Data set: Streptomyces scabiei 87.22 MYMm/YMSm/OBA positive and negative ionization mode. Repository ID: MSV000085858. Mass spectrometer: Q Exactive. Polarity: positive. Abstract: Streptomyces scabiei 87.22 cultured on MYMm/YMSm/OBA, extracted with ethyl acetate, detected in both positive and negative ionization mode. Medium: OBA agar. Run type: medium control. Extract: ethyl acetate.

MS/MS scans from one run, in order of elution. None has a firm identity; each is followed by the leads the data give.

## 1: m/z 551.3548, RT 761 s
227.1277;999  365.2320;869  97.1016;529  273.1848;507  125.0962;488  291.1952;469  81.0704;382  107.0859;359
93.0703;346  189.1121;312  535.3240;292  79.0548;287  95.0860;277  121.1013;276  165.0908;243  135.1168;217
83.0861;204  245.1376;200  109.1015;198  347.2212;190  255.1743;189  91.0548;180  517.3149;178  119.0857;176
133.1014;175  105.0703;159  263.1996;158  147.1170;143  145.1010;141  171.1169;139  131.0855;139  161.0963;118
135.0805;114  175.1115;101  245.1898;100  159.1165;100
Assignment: By mass alone: 171.1169 C13H15+, 147.1170 C11H15+, 145.1010 C11H13+, 135.1168 C10H15+, 135.0805 C9H11O+, 133.1014 C10H13+, 131.0855 C10H11+, 125.0962 C8H13O+, 121.1013 C9H13+, 119.0857 C9H11+, 109.1015 C8H13+, 107.0859 C8H11+, 105.0703 C8H9+, 97.1016 C7H13+, 95.0860 C7H11+, 93.0703 C7H9+, 91.0548 C7H7+, 83.0861 C6H11+, 81.0704 C6H9+, 79.0548 C6H7+. Commonly read as 91.0548 (benzyl or tropylium), though other structures fit.

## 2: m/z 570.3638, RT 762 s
227.2005;999[C14H27O2+]  228.2040;911  366.2357;416  227.1277;363[C12H19O4+]  95.0860;279[C7H11+]  81.0705;277[C6H9+]  97.1017;266[C7H13+]  518.3180;239
536.3291;232  93.0704;232[C7H9+]  365.2323;202[C21H33O5+]  228.1314;202  121.1015;199[C9H13+]  125.0964;194[C8H13O+]  107.0858;178[C8H11+]  83.0862;168[C6H11+]
133.1013;160[C10H13+]  274.1880;157  109.1016;155[C8H13+]  119.0857;144[C9H11+]  79.0548;142[C6H7+]  189.1123;132[C9H17O4+]  105.0704;125[C8H9+]  348.2254;122
89.0602;121[C4H9O2+]  91.0546;121[C7H7+]  273.1849;121[C18H25O2+]  135.1169;110[C10H15+]  292.2000;107  131.0859;98[C10H11+]  554.3349;88[C29H48NO9+ (loss of CH4)]  137.0963;81[C9H13O+]
147.1172;79[C11H15+]  145.1011;73[C11H13+]  123.1173;70[C9H15+]  159.1165;68[C12H15+]
Assignment: Tentative composition C30H52NO9+.

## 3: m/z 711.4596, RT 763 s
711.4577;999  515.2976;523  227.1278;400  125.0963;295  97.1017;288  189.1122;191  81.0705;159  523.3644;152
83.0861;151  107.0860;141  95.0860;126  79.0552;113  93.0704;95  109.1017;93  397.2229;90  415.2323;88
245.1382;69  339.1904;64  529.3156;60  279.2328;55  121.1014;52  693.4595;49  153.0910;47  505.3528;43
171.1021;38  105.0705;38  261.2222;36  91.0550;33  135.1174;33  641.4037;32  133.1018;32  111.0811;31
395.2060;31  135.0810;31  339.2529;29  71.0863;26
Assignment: By mass alone: 171.1021 C9H15O3+, 135.1174 C10H15+, 135.0810 C9H11O+, 133.1018 C10H13+, 125.0963 C8H13O+, 121.1014 C9H13+, 111.0811 C7H11O+, 109.1017 C8H13+, 107.0860 C8H11+, 105.0705 C8H9+, 97.1017 C7H13+, 95.0860 C7H11+, 93.0704 C7H9+, 83.0861 C6H11+, 81.0705 C6H9+.

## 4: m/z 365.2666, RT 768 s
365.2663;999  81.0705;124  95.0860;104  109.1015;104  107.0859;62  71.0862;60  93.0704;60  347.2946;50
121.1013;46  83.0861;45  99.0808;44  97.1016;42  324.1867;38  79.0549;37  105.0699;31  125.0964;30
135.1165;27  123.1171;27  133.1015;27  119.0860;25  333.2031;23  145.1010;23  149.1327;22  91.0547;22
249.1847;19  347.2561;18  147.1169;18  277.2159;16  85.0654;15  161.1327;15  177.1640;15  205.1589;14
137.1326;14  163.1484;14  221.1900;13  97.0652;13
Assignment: Formula candidates: C20H38NaO4+ 0.09. Neutral losses: H2O to 347.2561. By mass alone: 163.1484 C12H19+, 161.1327 C12H17+, 149.1327 C11H17+, 147.1169 C11H15+, 145.1010 C11H13+, 137.1326 C10H17+, 133.1015 C10H13+, 125.0964 C8H13O+, 123.1171 C9H15+, 121.1013 C9H13+, 119.0860 C9H11+, 109.1015 C8H13+, 107.0859 C8H11+, 105.0699 C8H9+, 99.0808 C6H11O+, 97.1016 C7H13+, 97.0652 C6H9O+, 95.0860 C7H11+, 93.0704 C7H9+, 91.0547 C7H7+, 85.0654 C5H9O+, 83.0861 C6H11+, 81.0705 C6H9+. Commonly read as 91.0547 (benzyl or tropylium), though other structures fit.

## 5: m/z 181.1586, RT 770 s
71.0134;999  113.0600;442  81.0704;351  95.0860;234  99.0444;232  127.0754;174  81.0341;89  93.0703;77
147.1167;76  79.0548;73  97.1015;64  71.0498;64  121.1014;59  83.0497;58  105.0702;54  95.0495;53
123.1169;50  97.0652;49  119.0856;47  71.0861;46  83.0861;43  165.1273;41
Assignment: Tentative composition C12H21O+. Much of the strong signal is not assigned to this ion.

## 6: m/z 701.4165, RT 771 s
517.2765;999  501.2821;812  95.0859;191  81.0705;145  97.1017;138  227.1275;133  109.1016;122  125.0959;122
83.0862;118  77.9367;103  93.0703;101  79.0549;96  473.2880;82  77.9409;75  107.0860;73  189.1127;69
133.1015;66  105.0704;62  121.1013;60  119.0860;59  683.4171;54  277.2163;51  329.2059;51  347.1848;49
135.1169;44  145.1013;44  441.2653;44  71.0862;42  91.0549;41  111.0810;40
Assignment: By mass alone: 133.1015 C10H13+, 125.0959 C8H13O+, 121.1013 C9H13+, 119.0860 C9H11+, 109.1016 C8H13+, 107.0860 C8H11+, 105.0704 C8H9+, 97.1017 C7H13+, 95.0859 C7H11+, 93.0703 C7H9+, 81.0705 C6H9+, 79.0549 C6H7+.

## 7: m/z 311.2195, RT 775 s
311.2192;999[C16H32NaO4+ precursor]  81.0705;124[C6H9+]  95.0860;116[C7H11+]  93.0704;82[C7H9+]  293.1749;79  83.0861;73[C6H11+]  293.2112;73  91.0548;68[C7H7+]
109.1016;67[C8H13+]  107.0858;66[C8H11+]  71.0863;63[C5H11+]  79.0549;62[C6H7+]  121.1015;56[C9H13+ (loss of C7H19NaO4)]  125.0964;55[C8H13O+ (loss of C8H19NaO3)]  275.2004;52  99.0809;48[C6H11O+]
97.1016;48[C7H13+]  143.0315;47[C4H8NaO4+ (loss of C12H24)]  105.0702;46[C8H9+]  133.1014;42[C10H13+ (loss of C6H19NaO4)]  135.1169;34[C10H15+ (loss of C6H17NaO4)]  111.0810;32[C7H11O+]  131.0859;30[C10H11+ (loss of C6H21NaO4)]  241.1071;29
119.0855;29[C9H11+ (loss of C7H21NaO4)]  83.0498;27[C5H7O+]  123.1168;26[C9H15+ (loss of C7H17NaO4)]  167.1067;25[C10H15O2+ (loss of C6H17NaO2)]  159.1167;24[C12H15+ (loss of C4H17NaO4)]  153.0909;24[C9H13O2+ (loss of C7H19NaO2)]  111.0443;24[C6H7O2+]  147.1169;23[C11H15+ (loss of C5H17NaO4)]
149.1326;22[C11H17+ (loss of C5H15NaO4)]  71.0496;22[C4H7O+]  237.1107;22  139.1117;21[C9H15O+ (loss of C7H17NaO3)]
Assignment: Tentative composition C16H32NaO4+. The call may need more than this one scan.

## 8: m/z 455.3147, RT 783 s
109.1015;999[C8H13+]  203.1793;862[C15H23+]  204.1830;854  95.0861;724[C7H11+]  81.0705;672[C6H9+]  147.1169;590[C11H15+]  107.0858;589[C8H11+]  137.0597;562[C8H9O2+]
119.0859;543[C9H11+]  93.0704;518[C7H9+]  105.0703;482[C8H9+]  167.0703;479[C9H11O3+]  121.1013;469[C9H13+]  205.1223;461[C13H17O2+]  133.1014;458[C10H13+]  110.1049;406
139.0754;346[C8H11O2+]  237.1122;345[C13H17O4+]  123.1170;338[C9H15+]  135.1169;327[C10H15+]  148.1201;325  161.1326;320[C12H17+]  195.1019;289[C11H15O3+]  206.1263;277
177.0911;251[C11H13O2+]  134.1049;228  238.1143;227  120.0891;225  159.1170;214[C12H15+]  91.0548;209[C7H7+]  96.0893;206  162.1358;204
108.0894;202  138.0630;197  145.1011;194[C11H13+]  175.1483;191[C13H19+]
Assignment: Likely formula C29H42O4 ([M+H]+, ion C29H43O4+).

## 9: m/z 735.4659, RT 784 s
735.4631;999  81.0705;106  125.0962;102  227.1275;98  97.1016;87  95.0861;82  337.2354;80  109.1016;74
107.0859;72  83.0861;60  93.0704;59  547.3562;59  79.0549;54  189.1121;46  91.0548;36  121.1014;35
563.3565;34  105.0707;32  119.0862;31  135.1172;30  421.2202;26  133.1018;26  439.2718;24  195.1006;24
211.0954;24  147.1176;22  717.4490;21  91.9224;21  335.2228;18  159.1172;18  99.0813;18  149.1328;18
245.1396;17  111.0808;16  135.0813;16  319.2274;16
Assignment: By mass alone: 159.1172 C12H15+, 149.1328 C11H17+, 147.1176 C11H15+, 135.1172 C10H15+, 133.1018 C10H13+, 125.0962 C8H13O+, 121.1014 C9H13+, 119.0862 C9H11+, 111.0808 C7H11O+, 109.1016 C8H13+, 107.0859 C8H11+, 97.1016 C7H13+, 95.0861 C7H11+, 93.0704 C7H9+, 91.0548 C7H7+, 83.0861 C6H11+. Commonly read as 91.0548 (benzyl or tropylium), though other structures fit.

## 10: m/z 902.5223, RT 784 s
515.2979;999[C28H44NaO7+]  378.1885;678[C18H29NNaO6+]  902.5228;393[C47H77NNaO14+ precursor]  196.0580;231[C7H11NNaO4+]  205.1198;58[C11H18NaO2+]
Assignment: Likely formula C47H77NO14 ([M+Na]+, ion C47H77NNaO14+).

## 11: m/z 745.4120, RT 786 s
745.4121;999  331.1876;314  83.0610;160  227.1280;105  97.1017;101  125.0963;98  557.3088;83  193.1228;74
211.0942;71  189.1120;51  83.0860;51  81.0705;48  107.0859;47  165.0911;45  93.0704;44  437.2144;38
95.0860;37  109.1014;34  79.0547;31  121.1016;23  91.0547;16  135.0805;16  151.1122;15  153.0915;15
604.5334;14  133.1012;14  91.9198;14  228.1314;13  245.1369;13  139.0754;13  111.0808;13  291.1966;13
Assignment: Formula candidates: C36H61N2O14+ 0.15. By mass alone: 125.0963 C8H13O+, 121.1016 C9H13+, 109.1014 C8H13+, 107.0859 C8H11+, 97.1017 C7H13+, 95.0860 C7H11+, 93.0704 C7H9+, 91.0547 C7H7+, 83.0860 C6H11+, 83.0610 C4H7N2+, 81.0705 C6H9+, 79.0547 C6H7+.

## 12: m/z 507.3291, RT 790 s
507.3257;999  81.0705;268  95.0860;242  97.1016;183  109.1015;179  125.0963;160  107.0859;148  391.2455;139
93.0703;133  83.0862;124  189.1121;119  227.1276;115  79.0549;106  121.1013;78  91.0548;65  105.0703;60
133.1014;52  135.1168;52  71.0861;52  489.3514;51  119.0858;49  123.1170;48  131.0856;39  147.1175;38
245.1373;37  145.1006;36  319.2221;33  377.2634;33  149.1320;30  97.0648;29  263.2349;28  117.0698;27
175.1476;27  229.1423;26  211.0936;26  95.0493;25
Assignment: Formula candidates: C27H48NaO7+ 0.25. By mass alone: 147.1175 C11H15+, 135.1168 C10H15+, 133.1014 C10H13+, 131.0856 C10H11+, 125.0963 C8H13O+, 123.1170 C9H15+, 121.1013 C9H13+, 119.0858 C9H11+, 117.0698 C9H9+, 109.1015 C8H13+, 107.0859 C8H11+, 105.0703 C8H9+, 97.1016 C7H13+, 97.0648 C6H9O+, 95.0860 C7H11+, 95.0493 C6H7O+, 93.0703 C7H9+, 91.0548 C7H7+, 81.0705 C6H9+, 79.0549 C6H7+, 71.0861 C5H11+. Commonly read as 91.0548 (benzyl or tropylium), though other structures fit.

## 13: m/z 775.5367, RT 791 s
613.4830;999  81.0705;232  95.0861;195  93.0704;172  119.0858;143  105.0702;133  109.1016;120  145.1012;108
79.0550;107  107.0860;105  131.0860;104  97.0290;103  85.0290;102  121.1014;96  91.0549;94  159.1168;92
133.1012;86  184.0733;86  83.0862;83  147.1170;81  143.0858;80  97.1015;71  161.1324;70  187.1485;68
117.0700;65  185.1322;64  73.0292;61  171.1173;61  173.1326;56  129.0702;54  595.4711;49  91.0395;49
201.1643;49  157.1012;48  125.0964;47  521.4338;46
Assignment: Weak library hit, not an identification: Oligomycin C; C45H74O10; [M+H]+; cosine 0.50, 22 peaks. By mass alone: 173.1326 C13H17+, 171.1173 C13H15+, 161.1324 C12H17+, 159.1168 C12H15+, 147.1170 C11H15+, 145.1012 C11H13+, 143.0858 C11H11+, 133.1012 C10H13+, 131.0860 C10H11+, 129.0702 C10H9+, 121.1014 C9H13+, 119.0858 C9H11+, 117.0700 C9H9+, 109.1016 C8H13+, 107.0860 C8H11+, 105.0702 C8H9+, 97.1015 C7H13+, 97.0290 C5H5O2+, 95.0861 C7H11+, 93.0704 C7H9+, 91.0549 C7H7+, 85.0290 C4H5O2+, 83.0862 C6H11+, 81.0705 C6H9+.

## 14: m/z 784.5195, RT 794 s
125.0962;999[C8H13O+]  107.0858;684[C8H11+]  149.0960;675[C10H13O+]  153.0909;360[C9H13O2+]  123.0806;360[C8H11O+]  135.0804;192[C9H11O+]  247.1691;190[C16H23O2+]  657.4357;177[C39H61O8+ (loss of C3H13NO4)]
639.4247;176  109.0651;170[C7H9O+]  171.1014;166[C9H15O3+]  95.0860;158[C7H11+]  109.1015;155[C8H13+]  81.0704;155[C6H9+]  503.3362;139[C30H47O6+]  93.0703;134[C7H9+]
449.2897;127[C26H41O6+]  121.1013;126[C9H13+]  717.4564;123  133.1012;117[C10H13+]  159.1168;107[C12H15+]  137.0960;106[C9H13O+]  699.4453;106  119.0857;103[C9H11+]
167.1066;97[C10H15O2+]  331.2263;92  163.1116;88[C11H15O+]  111.0807;87[C7H11O+]  207.1378;85[C13H19O2+]  177.1273;85[C12H17O+]  161.1324;83[C12H17+]  621.4152;79[C39H57O6+ (loss of C3H17NO6)]
784.5206;74[C42H74NO12+ precursor]  97.0652;74[C6H9O+]  185.1168;67[C10H17O3+]  105.0703;67[C8H9+]
Assignment: Tentatively COC1CC(CC2CCC(C)C(C(C)C(=O)O)O2)OC2(OC(C)(C3CCC(C)(C4OC(C5OC(O)(COC(C)=O)C(C)CC5C)CC4C)O3)CC2C)C1C or a related isomer (C42H70O12, [M+NH4]+).
Chance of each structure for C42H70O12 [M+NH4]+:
  COC1CC(CC2CCC(C)C(C(C)C(=O)O)O2)OC2(OC(C)(C3CCC(C)(C4OC(C5OC(O)(COC(C)=O)C(C)CC5C)CC4C)O3)CC2C)C1C, p=0.25
  not listed, p=0.75

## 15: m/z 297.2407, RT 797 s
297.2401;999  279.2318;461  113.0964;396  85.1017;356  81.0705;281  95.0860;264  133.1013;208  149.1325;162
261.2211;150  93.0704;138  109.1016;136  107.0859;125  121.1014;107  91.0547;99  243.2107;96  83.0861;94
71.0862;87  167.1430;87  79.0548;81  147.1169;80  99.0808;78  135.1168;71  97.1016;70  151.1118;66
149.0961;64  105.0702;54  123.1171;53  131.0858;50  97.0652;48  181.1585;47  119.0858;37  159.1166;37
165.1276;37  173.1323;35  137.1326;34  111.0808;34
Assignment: Neutral losses: H2O to 279.2318, 2 H2O to 261.2211, 3 H2O to 243.2107. By mass alone: 167.1430 C11H19O+, 165.1276 C11H17O+, 151.1118 C10H15O+, 149.1325 C11H17+, 137.1326 C10H17+, 135.1168 C10H15+, 121.1014 C9H13+, 97.1016 C7H13+, 97.0652 C6H9O+, 95.0860 C7H11+, 93.0704 C7H9+, 91.0547 C7H7+, 85.1017 C6H13+, 83.0861 C6H11+, 81.0705 C6H9+, 79.0548 C6H7+. Commonly read as 91.0547 (benzyl or tropylium), though other structures fit.
